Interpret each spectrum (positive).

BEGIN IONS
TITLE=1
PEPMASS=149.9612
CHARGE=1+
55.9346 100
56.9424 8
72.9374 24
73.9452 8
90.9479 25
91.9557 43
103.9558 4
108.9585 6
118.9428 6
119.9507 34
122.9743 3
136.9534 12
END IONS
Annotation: Reads as inorganic or metal-containing ion. tR 111 s.

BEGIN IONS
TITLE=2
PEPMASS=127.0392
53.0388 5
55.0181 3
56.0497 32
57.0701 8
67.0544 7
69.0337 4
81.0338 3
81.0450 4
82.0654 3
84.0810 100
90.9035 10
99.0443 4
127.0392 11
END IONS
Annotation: No formula scored well. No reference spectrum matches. tR 111 s.

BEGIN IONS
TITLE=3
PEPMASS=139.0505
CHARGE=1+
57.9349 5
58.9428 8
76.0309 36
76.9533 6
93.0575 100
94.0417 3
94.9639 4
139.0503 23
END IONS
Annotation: C6H7N2O2+; most likely C6H6N2O2 as [M+H]+. No structure assigned. tR 114 s.

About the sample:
Sample origin: Mus musculus
Instrument: Orbitrap ID-X
Preparation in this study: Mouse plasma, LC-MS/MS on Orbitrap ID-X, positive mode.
Time: 24 h
Material: plasma
Treatment: Bothrops atrox venom
Method: positive mode, Orbitrap ID-X
Project: Snake Metabolomics bothrops Daboia
Keywords: Snake Metabolomics
